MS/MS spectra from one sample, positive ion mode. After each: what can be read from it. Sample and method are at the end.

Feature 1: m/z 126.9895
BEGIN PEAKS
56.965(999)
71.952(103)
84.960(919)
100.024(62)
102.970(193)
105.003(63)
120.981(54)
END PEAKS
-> Likely inorganic or metal-containing ion. Confidence 0.80. tR 65 s.

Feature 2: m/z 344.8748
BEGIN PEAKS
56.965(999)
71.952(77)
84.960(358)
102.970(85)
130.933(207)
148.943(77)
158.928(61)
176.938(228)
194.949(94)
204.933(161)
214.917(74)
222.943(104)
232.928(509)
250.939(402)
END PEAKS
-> Likely inorganic or metal-containing ion. Confidence 0.80. tR 65 s.

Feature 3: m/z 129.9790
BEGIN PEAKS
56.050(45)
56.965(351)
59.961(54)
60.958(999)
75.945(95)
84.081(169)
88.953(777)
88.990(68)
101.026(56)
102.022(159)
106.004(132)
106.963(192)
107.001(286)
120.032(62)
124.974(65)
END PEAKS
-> Probably not a sample metabolite as such: nickel adduct ion, NiC3H6NO+. A better scan would help confirm this. Confidence 0.80. tR 66 s.

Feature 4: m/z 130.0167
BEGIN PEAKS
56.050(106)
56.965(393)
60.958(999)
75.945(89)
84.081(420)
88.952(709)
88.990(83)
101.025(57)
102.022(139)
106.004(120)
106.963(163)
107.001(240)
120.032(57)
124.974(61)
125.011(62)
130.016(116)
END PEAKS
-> Precursor loses CO to 102.022. tR 66 s.

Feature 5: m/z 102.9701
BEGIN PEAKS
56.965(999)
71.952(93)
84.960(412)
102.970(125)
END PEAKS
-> Likely inorganic or metal-containing ion. Confidence 0.80. tR 66 s.

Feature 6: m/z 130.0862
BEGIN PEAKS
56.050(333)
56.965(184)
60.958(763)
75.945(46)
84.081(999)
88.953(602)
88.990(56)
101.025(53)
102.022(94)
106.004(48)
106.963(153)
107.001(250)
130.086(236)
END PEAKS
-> Precursor loses CH2O2 to 84.081. [M+H]+ of C6H11NO2, probably Pipecolic acid, O=C(O)C1CCCCN1. Much of the strong signal is not assigned to this ion. tR 67 s.

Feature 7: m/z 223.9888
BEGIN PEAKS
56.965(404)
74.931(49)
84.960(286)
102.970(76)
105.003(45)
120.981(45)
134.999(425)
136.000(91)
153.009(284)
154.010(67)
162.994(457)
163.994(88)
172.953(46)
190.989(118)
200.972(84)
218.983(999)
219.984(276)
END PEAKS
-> Likely inorganic or metal-containing ion. Confidence 0.80. tR 67 s.

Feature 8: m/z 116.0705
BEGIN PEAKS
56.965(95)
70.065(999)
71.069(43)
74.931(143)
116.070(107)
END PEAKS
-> Precursor loses CH2O2 to 70.065. Likely formula C5H9NO2 ([M+H]+, ion C5H10NO2+). Likely class: Carboxylic acids and derivatives. A better scan would help confirm this. Confidence 0.85. tR 67 s.
Structure candidates for C5H9NO2 [M+H]+, most likely first: Proline, O=C(O)C1CCCN1 35%; 2-amino-3-methylbut-3-enoic acid, C=C(C)C(N)C(=O)O 7%; Allylglycine, C=CCC(N)C(=O)O 4%; none of these 54%

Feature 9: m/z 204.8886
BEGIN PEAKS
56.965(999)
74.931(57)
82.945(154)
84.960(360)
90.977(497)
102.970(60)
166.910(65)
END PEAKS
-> Likely inorganic or metal-containing ion. Confidence 0.80. tR 68 s.

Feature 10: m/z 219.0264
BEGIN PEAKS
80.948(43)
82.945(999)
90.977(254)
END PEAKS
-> Likely inorganic or metal-containing ion. A better scan would help confirm this. Confidence 0.78. tR 71 s.

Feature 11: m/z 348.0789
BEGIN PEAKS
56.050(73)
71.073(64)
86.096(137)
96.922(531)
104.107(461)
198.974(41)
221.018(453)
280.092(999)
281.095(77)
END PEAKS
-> By mass alone: 104.107 C5H14NO+, 86.096 C5H12N+, 56.050 C3H6N+. tR 72 s.

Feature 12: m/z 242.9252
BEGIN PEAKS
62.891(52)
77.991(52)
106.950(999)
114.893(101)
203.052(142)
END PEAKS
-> Likely inorganic or metal-containing ion. A better scan would help confirm this. Confidence 0.78. tR 73 s.

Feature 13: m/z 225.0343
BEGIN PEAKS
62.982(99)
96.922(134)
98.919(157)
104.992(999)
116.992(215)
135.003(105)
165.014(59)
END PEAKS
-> Candidate ion formulas, none certain: C7H14O4PS+ 0.18. tR 73 s.

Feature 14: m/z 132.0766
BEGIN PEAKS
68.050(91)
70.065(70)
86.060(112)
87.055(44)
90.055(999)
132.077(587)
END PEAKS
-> Fragments: 90.055 C3H8NO2+, 87.055 C3H7N2O+. [M+H]+ of C4H9N3O2, probably Creatine, CN(CC(=O)O)C(=N)N. Confidence 0.87. tR 74 s.
Structure candidates for C4H9N3O2 [M+H]+, most likely first: Creatine, CN(CC(=O)O)C(=N)N 87%; none of these 13%

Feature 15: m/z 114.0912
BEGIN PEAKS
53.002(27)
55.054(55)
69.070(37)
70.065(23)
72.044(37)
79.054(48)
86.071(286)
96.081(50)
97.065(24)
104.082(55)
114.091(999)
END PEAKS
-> Precursor loses H2O to 96.081, H2O + NH3 to 79.054, C3H6 to 72.044, CH3NO to 69.070. The ion is C6H12NO+. tR 75 s.

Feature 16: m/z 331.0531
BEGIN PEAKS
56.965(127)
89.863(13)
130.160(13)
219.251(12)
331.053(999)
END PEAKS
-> Likely inorganic or metal-containing ion. Confidence 0.65. tR 75 s.

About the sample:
Sample origin: Homo sapiens
Mass spectrometer: Q Exactive
Sample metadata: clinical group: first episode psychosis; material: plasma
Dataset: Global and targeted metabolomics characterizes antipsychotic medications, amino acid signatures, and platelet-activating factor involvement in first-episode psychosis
